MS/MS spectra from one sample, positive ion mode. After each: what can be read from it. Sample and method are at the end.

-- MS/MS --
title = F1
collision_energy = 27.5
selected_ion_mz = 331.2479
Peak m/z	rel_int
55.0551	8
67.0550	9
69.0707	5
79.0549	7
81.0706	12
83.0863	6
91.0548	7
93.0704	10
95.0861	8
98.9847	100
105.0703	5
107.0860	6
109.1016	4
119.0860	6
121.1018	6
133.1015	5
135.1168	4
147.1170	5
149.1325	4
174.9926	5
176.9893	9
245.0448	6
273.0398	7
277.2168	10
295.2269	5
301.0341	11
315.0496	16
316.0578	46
C18H35O5+; most likely C18H34O5 as [M+H]+. No structure assigned. Some main peaks are unassigned, so the spectrum may be mixed.

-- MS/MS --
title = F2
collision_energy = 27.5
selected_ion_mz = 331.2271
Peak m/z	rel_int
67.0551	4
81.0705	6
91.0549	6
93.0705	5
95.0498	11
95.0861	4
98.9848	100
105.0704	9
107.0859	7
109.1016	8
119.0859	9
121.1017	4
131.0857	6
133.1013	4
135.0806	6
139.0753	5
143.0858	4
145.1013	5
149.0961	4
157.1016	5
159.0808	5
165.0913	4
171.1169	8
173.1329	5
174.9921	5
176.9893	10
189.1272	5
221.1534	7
Composition C21H31O3+; not identified further. Some main peaks are unassigned, so the spectrum may be mixed.

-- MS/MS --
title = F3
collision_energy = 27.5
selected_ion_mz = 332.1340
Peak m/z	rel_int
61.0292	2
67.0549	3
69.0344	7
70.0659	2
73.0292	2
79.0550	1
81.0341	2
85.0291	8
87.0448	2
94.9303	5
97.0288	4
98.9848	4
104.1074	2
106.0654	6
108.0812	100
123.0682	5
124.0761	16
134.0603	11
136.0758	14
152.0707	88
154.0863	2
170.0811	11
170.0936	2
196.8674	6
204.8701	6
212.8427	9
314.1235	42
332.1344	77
Tentatively Pyridoxine + O-Hex, Cc1ncc(COC2OC(CO)C(O)C(O)C2O)c(CO)c1O or a related isomer (C14H21NO8, [M+H]+). Likely class: Pyridines and derivatives. Estimated probability 0.68.
Structure candidates for C14H21NO8 [M+H]+, most likely first: Pyridoxine + O-Hex, Cc1ncc(COC2OC(CO)C(O)C(O)C2O)c(CO)c1O, p=0.24 | Cc1ncc(COCC2OC(O)C(O)C(O)C2O)c(CO)c1O, p=0.06 | Cc1ncc(COC2(CO)OC(CO)C(O)C2O)c(CO)c1O, p=0.04 | not listed, p=0.66
Assigned peaks: 69.0344 C4H5O+ | 85.0291 C4H5O2+ | 106.0654 C7H8N+ | 108.0812 C7H10N+ | 124.0761 C7H10NO+ | 134.0603 C8H8NO+ (loss of C6H14O7) | 136.0758 C8H10NO+ (loss of C6H12O7) | 152.0707 C8H10NO2+ (loss of C6H12O6) | 170.0811 C8H12NO3+ (loss of C6H10O5) | 314.1235 C14H20NO7+ (loss of H2O) | 332.1344 C14H22NO8+ (precursor)

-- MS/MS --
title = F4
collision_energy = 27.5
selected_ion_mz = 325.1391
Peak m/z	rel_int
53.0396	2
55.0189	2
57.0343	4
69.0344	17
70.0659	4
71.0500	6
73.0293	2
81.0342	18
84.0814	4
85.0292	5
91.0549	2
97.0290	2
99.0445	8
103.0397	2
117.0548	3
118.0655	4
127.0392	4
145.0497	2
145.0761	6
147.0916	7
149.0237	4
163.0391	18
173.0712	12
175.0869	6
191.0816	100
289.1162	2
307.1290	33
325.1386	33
Likely Quinoxalinedione + 2Methyl +, Cc1cc2[nH]c(=O)c(=O)n(CC(O)C(O)C(O)CO)c2cc1C (C15H20N2O6, [M+H]+). Likely class: Diazanaphthalenes. Estimated probability 0.76.
Structure candidates for C15H20N2O6 [M+H]+, most likely first: Quinoxalinedione + 2Methyl +, Cc1cc2[nH]c(=O)c(=O)n(CC(O)C(O)C(O)CO)c2cc1C, p=0.76 | not listed, p=0.24
Assigned peaks: 69.0344 C4H5O+ | 71.0500 C4H7O+ | 81.0342 C5H5O+ | 84.0814 C5H10N+ | 85.0292 C4H5O2+ | 99.0445 C5H7O2+ | 118.0655 C8H8N+ | 127.0392 C6H7O3+ (loss of C9H14N2O3) | 145.0761 C9H9N2+ (loss of C6H12O6) | 147.0916 C9H11N2+ (loss of C6H10O6) | 149.0237 C8H5O3+ (loss of C7H16N2O3) | 163.0391 C9H7O3+ (loss of C6H14N2O3) | 173.0712 C10H9N2O+ (loss of C5H12O5) | 175.0869 C10H11N2O+ (loss of C5H10O5) | 191.0816 C10H11N2O2+ (piece *n1c(=O)c(=O)[nH]c2cc(C)c(C)cc21) | 307.1290 C15H19N2O5+ (loss of H2O) | 325.1386 C15H21N2O6+ (precursor)

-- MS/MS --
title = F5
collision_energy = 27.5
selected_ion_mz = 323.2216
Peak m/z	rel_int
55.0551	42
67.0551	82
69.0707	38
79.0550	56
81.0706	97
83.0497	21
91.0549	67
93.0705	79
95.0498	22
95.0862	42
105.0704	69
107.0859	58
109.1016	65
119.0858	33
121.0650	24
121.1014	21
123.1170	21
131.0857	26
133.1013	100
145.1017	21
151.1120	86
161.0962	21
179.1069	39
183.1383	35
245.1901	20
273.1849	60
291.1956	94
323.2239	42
A weak lead: FA 18:4;O2 methyl ester, C19H30O4, [M+H]+. Estimated probability 0.52.
Assigned peaks: 55.0551 C4H7+ | 67.0551 C5H7+ | 69.0707 C5H9+ | 79.0550 C6H7+ | 81.0706 C6H9+ | 83.0497 C5H7O+ | 91.0549 C7H7+ | 93.0705 C7H9+ | 95.0498 C6H7O+ | 95.0862 C7H11+ | 105.0704 C8H9+ | 107.0859 C8H11+ | 109.1016 C8H13+ | 119.0858 C9H11+ | 121.0650 C8H9O+ | 121.1014 C9H13+ | 123.1170 C9H15+ | 131.0857 C10H11+ (loss of C9H20O4) | 133.1013 C10H13+ (loss of C9H18O4) | 145.1017 C11H13+ (loss of C8H18O4) | 151.1120 C10H15O+ (loss of C9H16O3) | 161.0962 C11H13O+ (loss of C8H18O3) | 179.1069 C11H15O2+ (loss of C8H16O2) | 183.1383 C11H19O2+ (loss of C8H12O2) | 245.1901 C17H25O+ (loss of C2H6O3) | 273.1849 C18H25O2+ (loss of CH6O2) | 291.1956 C18H27O3+ (loss of CH4O) | 323.2239 C19H31O4+ (precursor)

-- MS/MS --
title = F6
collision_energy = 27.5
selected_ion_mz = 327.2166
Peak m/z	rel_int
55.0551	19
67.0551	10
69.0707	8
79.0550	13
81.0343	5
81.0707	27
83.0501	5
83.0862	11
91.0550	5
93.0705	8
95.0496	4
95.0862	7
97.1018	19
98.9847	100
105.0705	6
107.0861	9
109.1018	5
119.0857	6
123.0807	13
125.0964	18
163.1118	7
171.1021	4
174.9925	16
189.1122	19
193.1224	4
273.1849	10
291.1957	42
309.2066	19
C18H31O5+; most likely C18H30O5 as [M+H]+. No structure assigned. Estimated probability 0.75.
Assigned peaks: 55.0551 C4H7+ | 67.0551 C5H7+ | 69.0707 C5H9+ | 79.0550 C6H7+ | 81.0343 C5H5O+ | 81.0707 C6H9+ | 83.0501 C5H7O+ | 83.0862 C6H11+ | 91.0550 C7H7+ | 93.0705 C7H9+ | 95.0496 C6H7O+ | 95.0862 C7H11+ | 97.1018 C7H13+ | 105.0705 C8H9+ | 107.0861 C8H11+ | 109.1018 C8H13+ | 119.0857 C9H11+ | 123.0807 C8H11O+ | 125.0964 C8H13O+ | 163.1118 C11H15O+ (loss of C7H16O4) | 171.1021 C9H15O3+ (loss of C9H16O2) | 189.1122 C9H17O4+ (loss of C9H14O) | 193.1224 C12H17O2+ (loss of C6H14O3) | 273.1849 C18H25O2+ (loss of 3 H2O) | 291.1957 C18H27O3+ (loss of 2 H2O) | 309.2066 C18H29O4+ (loss of H2O)

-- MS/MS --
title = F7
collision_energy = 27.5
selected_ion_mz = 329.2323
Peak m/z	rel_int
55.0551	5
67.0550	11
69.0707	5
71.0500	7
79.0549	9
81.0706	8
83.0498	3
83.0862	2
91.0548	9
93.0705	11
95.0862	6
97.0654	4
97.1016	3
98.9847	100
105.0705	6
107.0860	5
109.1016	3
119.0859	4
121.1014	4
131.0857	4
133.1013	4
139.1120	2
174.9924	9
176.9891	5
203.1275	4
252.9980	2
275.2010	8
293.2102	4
Tentative composition C18H33O5+. Some main peaks are unassigned, so the spectrum may be mixed.

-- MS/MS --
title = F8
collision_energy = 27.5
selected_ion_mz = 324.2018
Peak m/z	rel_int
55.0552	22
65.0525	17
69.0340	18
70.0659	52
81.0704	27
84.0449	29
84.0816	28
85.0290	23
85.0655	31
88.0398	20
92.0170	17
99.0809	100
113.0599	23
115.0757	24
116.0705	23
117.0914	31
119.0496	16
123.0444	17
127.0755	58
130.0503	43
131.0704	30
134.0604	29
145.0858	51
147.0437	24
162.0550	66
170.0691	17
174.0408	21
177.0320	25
Tentative composition C14H30NO7+. Estimated probability 0.79.
Assigned peaks: 55.0552 C4H7+ | 69.0340 C4H5O+ | 70.0659 C4H8N+ | 81.0704 C6H9+ | 84.0449 C4H6NO+ | 84.0816 C5H10N+ | 85.0290 C4H5O2+ | 85.0655 C5H9O+ | 88.0398 C3H6NO2+ | 99.0809 C6H11O+ | 113.0599 C6H9O2+ | 115.0757 C6H11O2+ | 116.0705 C5H10NO2+ | 117.0914 C6H13O2+ | 119.0496 C8H7O+ | 123.0444 C7H7O2+ | 127.0755 C7H11O2+ (loss of C7H19NO5) | 130.0503 C5H8NO3+ (loss of C9H22O4) | 131.0704 C6H11O3+ (loss of C8H19NO4) | 134.0604 C8H8NO+ (loss of C6H22O6) | 145.0858 C7H13O3+ (loss of C7H17NO4) | 147.0437 C9H7O2+ (loss of C5H23NO5) | 162.0550 C9H8NO2+ (loss of C5H22O5) | 174.0408 C6H8NO5+ (loss of C8H22O2)

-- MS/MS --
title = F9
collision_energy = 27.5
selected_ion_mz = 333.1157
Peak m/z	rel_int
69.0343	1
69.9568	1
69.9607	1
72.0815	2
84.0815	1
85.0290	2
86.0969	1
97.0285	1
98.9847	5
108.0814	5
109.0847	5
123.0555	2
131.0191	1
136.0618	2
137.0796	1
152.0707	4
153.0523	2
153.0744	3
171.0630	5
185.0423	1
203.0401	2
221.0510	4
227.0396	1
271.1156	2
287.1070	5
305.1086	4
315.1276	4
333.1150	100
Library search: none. No confident formula. Mass differences fit C6H10O5 to 171.0630, C6H12O6 to 153.0523. Low-mass fragments fit 152.0707 C8H10NO2+, 136.0618 C5H6N5+, 123.0555 C6H7N2O+, 108.0814 C7H10N+, 97.0285 C5H5O2+, 86.0969 C5H12N+, 85.0290 C4H5O2+, 72.0815 C4H10N+.

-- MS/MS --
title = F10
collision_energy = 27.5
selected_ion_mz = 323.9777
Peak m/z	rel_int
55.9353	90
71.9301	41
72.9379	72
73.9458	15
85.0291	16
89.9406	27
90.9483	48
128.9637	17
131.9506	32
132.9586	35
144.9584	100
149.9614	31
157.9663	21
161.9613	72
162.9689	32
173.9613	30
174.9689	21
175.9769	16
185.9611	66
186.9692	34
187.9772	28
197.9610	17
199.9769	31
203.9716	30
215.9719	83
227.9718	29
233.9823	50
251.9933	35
Likely inorganic or metal-containing ion. Estimated probability 0.80.

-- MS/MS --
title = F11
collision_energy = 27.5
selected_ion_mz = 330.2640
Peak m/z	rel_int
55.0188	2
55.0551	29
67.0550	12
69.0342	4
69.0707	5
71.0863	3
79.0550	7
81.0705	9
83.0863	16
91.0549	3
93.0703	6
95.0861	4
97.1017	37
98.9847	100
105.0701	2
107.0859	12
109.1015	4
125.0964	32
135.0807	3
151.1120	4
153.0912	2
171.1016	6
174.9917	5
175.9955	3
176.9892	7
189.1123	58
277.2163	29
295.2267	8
C18H36NO4+; most likely C18H32O4 as [M+NH4]+. No structure assigned. Estimated probability 0.93.
Assigned peaks: 55.0551 C4H7+ | 67.0550 C5H7+ | 69.0707 C5H9+ | 79.0550 C6H7+ | 81.0705 C6H9+ | 83.0863 C6H11+ | 93.0703 C7H9+ | 97.1017 C7H13+ | 107.0859 C8H11+ | 125.0964 C8H13O+ | 171.1016 C9H15O3+ (loss of C9H21NO) | 189.1123 C9H17O4+ (loss of C9H19N) | 277.2163 C18H29O2+ (loss of 2 H2O + NH3) | 295.2267 C18H31O3+ (loss of H2O + NH3)

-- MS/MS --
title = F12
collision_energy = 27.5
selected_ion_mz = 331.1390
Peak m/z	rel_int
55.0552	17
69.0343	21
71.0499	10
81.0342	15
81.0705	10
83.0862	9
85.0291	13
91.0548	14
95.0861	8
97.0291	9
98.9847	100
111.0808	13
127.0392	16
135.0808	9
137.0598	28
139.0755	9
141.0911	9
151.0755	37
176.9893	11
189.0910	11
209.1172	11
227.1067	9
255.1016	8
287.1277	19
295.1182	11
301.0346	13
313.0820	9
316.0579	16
Tentative composition C15H23O8+. Estimated probability 0.83.
Structure candidates for C15H22O8 [M+H]+, most likely first: Bartsioside, OCC1=CCC2C=COC(OC3OC(CO)C(O)C(O)C3O)C12, p=0.14 | COc1cccc(OC2OC(CO)C(O)C(O)C2O)c1C(C)O, p=0.03 | COc1cc(CCO)ccc1OC1OC(CO)C(O)C(O)C1O, p=0.03 | not listed, p=0.80
Assigned peaks: 55.0552 C4H7+ | 69.0343 C4H5O+ | 71.0499 C4H7O+ | 81.0342 C5H5O+ | 81.0705 C6H9+ | 83.0862 C6H11+ | 85.0291 C4H5O2+ | 91.0548 C7H7+ | 95.0861 C7H11+ | 97.0291 C5H5O2+ | 111.0808 C7H11O+ | 127.0392 C6H7O3+ | 135.0808 C9H11O+ (loss of C6H12O7) | 137.0598 C8H9O2+ (loss of C7H14O6) | 139.0755 C8H11O2+ (loss of C7H12O6) | 141.0911 C8H13O2+ (loss of C7H10O6) | 151.0755 C9H11O2+ (loss of C6H12O6) | 189.0910 C12H13O2+ (loss of C3H10O6) | 209.1172 C12H17O3+ (loss of C3H6O5) | 295.1182 C15H19O6+ (loss of 2 H2O)

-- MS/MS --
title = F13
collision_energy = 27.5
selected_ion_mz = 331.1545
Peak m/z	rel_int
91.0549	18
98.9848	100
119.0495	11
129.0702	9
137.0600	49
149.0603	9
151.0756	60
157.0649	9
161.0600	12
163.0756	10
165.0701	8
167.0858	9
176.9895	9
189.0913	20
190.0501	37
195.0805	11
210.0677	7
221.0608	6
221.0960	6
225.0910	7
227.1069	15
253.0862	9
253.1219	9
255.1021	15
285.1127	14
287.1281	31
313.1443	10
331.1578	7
C19H23O5+; most likely C19H22O5 as [M+H]+. No structure assigned. Estimated probability 0.85.
Assigned peaks: 91.0549 C7H7+ | 119.0495 C8H7O+ | 129.0702 C10H9+ | 137.0600 C8H9O2+ (loss of C11H14O3) | 149.0603 C9H9O2+ (loss of C10H14O3) | 151.0756 C9H11O2+ (loss of C10H12O3) | 157.0649 C11H9O+ (loss of C8H14O4) | 161.0600 C10H9O2+ (loss of C9H14O3) | 163.0756 C10H11O2+ (loss of C9H12O3) | 165.0701 C13H9+ (loss of C6H14O5) | 167.0858 C13H11+ (loss of C6H12O5) | 189.0913 C12H13O2+ (loss of C7H10O3) | 195.0805 C14H11O+ (loss of C5H12O4) | 221.0960 C16H13O+ (loss of C3H10O4) | 225.0910 C15H13O2+ (loss of C4H10O3) | 227.1069 C15H15O2+ (loss of C4H8O3) | 253.0862 C16H13O3+ (loss of C3H10O2) | 255.1021 C16H15O3+ (loss of C3H8O2) | 285.1127 C17H17O4+ (loss of C2H6O) | 287.1281 C17H19O4+ (loss of C2H4O) | 313.1443 C19H21O4+ (loss of H2O) | 331.1578 C19H23O5+ (precursor)

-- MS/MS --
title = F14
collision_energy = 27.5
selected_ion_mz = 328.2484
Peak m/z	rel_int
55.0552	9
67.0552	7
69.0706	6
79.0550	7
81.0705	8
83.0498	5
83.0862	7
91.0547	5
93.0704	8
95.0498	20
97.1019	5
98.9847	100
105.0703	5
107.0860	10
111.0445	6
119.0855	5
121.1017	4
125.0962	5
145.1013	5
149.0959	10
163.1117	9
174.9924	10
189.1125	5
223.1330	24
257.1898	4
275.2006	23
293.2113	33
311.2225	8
Composition C18H34NO4+; not identified further. Some main peaks are unassigned, so the spectrum may be mixed.

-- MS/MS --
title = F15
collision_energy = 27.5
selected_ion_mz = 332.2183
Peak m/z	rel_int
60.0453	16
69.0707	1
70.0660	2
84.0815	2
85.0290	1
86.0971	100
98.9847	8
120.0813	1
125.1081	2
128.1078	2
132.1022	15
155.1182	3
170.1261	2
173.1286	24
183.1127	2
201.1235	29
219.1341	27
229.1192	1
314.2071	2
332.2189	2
Tentatively Leu-Ser-Ile, CCC(C)C(NC(=O)C(CO)NC(=O)C(N)CC(C)C)C(=O)O or a related isomer (C15H29N3O5, [M+H]+). Estimated probability 0.51.
Structure candidates for C15H29N3O5 [M+H]+, most likely first: Ile-Ser-Ile, CCC(C)C(N)C(=O)NC(CO)C(=O)NC(C(=O)O)C(C)CC, p=0.11 | Leu-Ser-Leu, CC(C)CC(N)C(=O)NC(CO)C(=O)NC(CC(C)C)C(=O)O, p=0.06 | Ile-Ser-Leu, CCC(C)C(N)C(=O)NC(CO)C(=O)NC(CC(C)C)C(=O)O, p=0.04 | Leu-Ser-Ile, CCC(C)C(NC(=O)C(CO)NC(=O)C(N)CC(C)C)C(=O)O, p=0.04 | not listed, p=0.75
Assigned peaks: 60.0453 C2H6NO+ | 86.0971 C5H12N+ | 132.1022 C6H14NO2+ | 173.1286 C8H17N2O2+ (loss of C7H13NO3) | 201.1235 C9H17N2O3+ (loss of C6H13NO2) | 219.1341 C9H19N2O4+ (loss of C6H11NO) | 332.2189 C15H30N3O5+ (precursor)

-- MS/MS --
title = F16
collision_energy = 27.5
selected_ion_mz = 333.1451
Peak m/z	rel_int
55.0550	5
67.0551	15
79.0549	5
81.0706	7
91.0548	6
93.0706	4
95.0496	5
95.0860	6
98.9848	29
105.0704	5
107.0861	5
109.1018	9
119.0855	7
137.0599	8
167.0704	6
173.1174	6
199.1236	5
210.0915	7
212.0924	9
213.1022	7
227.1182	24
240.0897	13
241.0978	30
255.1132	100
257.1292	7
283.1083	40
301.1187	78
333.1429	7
C17H21N2O5+; most likely C17H20N2O5 as [M+H]+. No structure assigned. Estimated probability 0.87.
Assigned peaks: 55.0550 C4H7+ | 67.0551 C5H7+ | 79.0549 C6H7+ | 81.0706 C6H9+ | 91.0548 C7H7+ | 93.0706 C7H9+ | 95.0496 C6H7O+ | 95.0860 C7H11+ | 105.0704 C8H9+ | 107.0861 C8H11+ | 109.1018 C8H13+ | 119.0855 C9H11+ | 137.0599 C8H9O2+ (loss of C9H12N2O3) | 167.0704 C9H11O3+ (loss of C8H10N2O2) | 173.1174 C9H17O3+ (loss of C8H4N2O2) | 199.1236 C13H15N2+ (loss of C4H6O5) | 210.0915 C14H12NO+ (loss of C3H9NO4) | 212.0924 C10H14NO4+ (loss of C7H7NO) | 213.1022 C13H13N2O+ (loss of C4H8O4) | 227.1182 C14H15N2O+ (loss of C3H6O4) | 240.0897 C14H12N2O2+• | 241.0978 C14H13N2O2+ (loss of C3H8O3) | 255.1132 C15H15N2O2+ (loss of C2H6O3) | 257.1292 C15H17N2O2+ (loss of C2H4O3) | 283.1083 C16H15N2O3+ (loss of CH6O2) | 301.1187 C16H17N2O4+ (loss of CH4O) | 333.1429 C17H21N2O5+ (precursor)

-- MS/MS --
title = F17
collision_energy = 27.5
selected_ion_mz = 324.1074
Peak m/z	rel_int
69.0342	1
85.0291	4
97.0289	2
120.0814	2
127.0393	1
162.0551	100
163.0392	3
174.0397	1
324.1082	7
C15H18NO7+; most likely C15H17NO7 as [M+H]+. No structure assigned. Estimated probability 0.89.
Assigned peaks: 162.0551 C9H8NO2+ (loss of C6H10O5) | 324.1082 C15H18NO7+ (precursor)

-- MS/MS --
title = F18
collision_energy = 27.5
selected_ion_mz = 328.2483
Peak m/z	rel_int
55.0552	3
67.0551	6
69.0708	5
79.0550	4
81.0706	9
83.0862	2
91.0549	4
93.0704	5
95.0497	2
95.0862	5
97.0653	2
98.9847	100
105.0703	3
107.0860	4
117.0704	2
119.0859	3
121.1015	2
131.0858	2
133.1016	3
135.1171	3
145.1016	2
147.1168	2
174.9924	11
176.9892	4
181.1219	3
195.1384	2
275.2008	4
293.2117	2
C18H34NO4+; most likely C18H30O4 as [M+NH4]+. No structure assigned. Some main peaks are unassigned, so the spectrum may be mixed.

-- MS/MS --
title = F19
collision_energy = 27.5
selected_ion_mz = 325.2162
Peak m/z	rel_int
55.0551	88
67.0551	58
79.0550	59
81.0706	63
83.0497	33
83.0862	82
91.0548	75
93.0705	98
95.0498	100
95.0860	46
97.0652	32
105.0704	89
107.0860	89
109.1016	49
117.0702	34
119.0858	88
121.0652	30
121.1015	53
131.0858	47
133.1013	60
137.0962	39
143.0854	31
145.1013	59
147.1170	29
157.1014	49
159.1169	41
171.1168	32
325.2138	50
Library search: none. Tentative formulas, best first: C22H29O2+ (85% of fragment height). Under C22H29O2+: fragment formulas: 171.1168 C13H15+, 159.1169 C12H15+, 157.1014 C12H13+, 147.1170 C11H15+, 145.1013 C11H13+, 143.0854 C11H11+, 137.0962 C9H13O+, 133.1013 C10H13+, 131.0858 C10H11+, 121.1015 C9H13+, 121.0652 C8H9O+, 119.0858 C9H11+, 117.0702 C9H9+, 109.1016 C8H13+, 107.0860 C8H11+, 105.0704 C8H9+, 97.0652 C6H9O+, 95.0860 C7H11+, 95.0498 C6H7O+, 93.0705 C7H9+, 91.0548 C7H7+, 83.0862 C6H11+, 83.0497 C5H7O+, 81.0706 C6H9+, 79.0550 C6H7+, 67.0551 C5H7+, 55.0551 C4H7+.

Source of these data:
Organism listed for the study: Begonia cucullata
Mass spectrometer: Q Exactive
Title: Reference metabolome of Begonia cucullata, several tissues, redundant spectra removed
